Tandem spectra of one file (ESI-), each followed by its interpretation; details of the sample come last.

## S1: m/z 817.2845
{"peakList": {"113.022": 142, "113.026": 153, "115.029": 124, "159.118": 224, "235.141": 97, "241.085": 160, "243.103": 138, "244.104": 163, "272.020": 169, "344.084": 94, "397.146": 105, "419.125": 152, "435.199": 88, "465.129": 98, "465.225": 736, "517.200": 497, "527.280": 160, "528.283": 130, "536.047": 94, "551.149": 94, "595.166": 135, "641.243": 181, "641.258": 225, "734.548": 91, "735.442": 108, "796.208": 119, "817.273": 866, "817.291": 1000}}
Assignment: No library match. No confident formula. Losses from the precursor: C6H8O6 to 641.258. tR 6.0 min. Collision energy 15.

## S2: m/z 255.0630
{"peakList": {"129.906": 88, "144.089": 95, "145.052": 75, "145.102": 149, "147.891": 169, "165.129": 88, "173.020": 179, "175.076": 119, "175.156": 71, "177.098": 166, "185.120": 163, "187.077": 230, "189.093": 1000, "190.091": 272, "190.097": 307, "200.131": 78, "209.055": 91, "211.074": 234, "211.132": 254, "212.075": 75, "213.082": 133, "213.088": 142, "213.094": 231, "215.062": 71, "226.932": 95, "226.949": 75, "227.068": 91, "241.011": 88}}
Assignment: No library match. No confident formula. Losses from the precursor: CO2 to 211.074. tR 6.5 min. Collision energy 15.

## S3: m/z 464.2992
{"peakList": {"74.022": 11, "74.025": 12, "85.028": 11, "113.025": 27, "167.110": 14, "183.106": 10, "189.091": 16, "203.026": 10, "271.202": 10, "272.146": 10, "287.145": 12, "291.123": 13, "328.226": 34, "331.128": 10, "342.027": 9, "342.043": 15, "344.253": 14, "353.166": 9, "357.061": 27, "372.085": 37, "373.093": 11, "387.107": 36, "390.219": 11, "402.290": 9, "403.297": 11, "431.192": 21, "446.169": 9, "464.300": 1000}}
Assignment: Ion formula probably C26H42NO6-. This scan alone may not settle the call. tR 6.5 min. Collision energy 15.

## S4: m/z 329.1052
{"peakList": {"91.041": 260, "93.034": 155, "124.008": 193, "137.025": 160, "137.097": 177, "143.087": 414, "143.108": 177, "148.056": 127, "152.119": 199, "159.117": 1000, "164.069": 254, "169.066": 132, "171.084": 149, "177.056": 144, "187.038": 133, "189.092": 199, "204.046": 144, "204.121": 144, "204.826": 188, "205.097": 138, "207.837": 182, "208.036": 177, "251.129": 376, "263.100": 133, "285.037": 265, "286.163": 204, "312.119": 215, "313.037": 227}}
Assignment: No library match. Tentative formulas, best first: C15H21O6S- (score 0.16, explains 63%). tR 6.1 min. Collision energy 15.

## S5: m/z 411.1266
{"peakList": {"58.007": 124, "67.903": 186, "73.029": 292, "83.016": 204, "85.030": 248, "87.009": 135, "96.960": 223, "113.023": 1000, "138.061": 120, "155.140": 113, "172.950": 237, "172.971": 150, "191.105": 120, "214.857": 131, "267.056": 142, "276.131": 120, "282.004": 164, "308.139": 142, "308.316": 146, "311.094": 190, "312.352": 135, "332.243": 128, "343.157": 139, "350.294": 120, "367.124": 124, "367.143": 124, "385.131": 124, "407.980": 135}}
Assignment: Ion formula probably C19H23O10-. This scan alone may not settle the call. Much of the strong signal is not assigned to this ion. tR 5.3 min. Collision energy 15.

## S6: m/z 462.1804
{"peakList": {"85.028": [79, "C4H5O2-"], "95.014": [80, "C5H3O2-"], "113.024": [280, "C5H5O3-"], "129.016": 73, "139.038": 61, "173.059": 48, "175.024": [53, "C6H7O6-"], "175.075": [49, "C11H11O2-"], "175.111": 560, "176.032": 74, "177.130": [40, "C12H17O-"], "212.138": 54, "231.138": [40, "C15H19O2-"], "270.111": 352, "271.119": [1000, "C13H19O6-"], "272.115": 47, "272.123": 232, "285.110": 45, "285.202": 58, "286.142": 543, "287.131": [52, "C17H19O4-"], "287.145": 210, "301.817": 51, "327.143": [49, "C16H23O7-"], "345.193": 52, "401.173": 44, "402.302": 44, "462.180": [50, "C23H28NO9- precursor"]}}
Assignment: Ion formula probably C23H28NO9-. This scan alone may not settle the call. tR 6.3 min. Collision energy 15.
Chance of each structure for C23H29NO9 [M-H]-: 0.13 CN1CCC23c4c5ccc(O)c4OC2C(OC2OC(C(=O)O)C(O)C(O)C2O)CCC3C1C5; 0.87 none of these

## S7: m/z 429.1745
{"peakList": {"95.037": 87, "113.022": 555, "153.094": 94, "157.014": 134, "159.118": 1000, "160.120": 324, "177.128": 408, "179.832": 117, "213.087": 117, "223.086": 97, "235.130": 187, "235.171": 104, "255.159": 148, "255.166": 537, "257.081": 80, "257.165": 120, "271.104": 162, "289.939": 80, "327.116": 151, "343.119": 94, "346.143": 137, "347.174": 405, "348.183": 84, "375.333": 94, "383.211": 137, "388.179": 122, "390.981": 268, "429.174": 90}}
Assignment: Ion formula probably C20H29O10-. This ion alone may not settle the call. tR 5.8 min. Collision energy 15.

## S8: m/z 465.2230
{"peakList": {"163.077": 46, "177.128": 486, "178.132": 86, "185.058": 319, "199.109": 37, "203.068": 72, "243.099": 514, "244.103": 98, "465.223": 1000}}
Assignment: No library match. Tentative formulas, best first: C23H33N2O8- (score 0.39, explains 88%). tR 6.2 min. Collision energy 15.

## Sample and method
MS platform: Waters SYNAPT G2-S
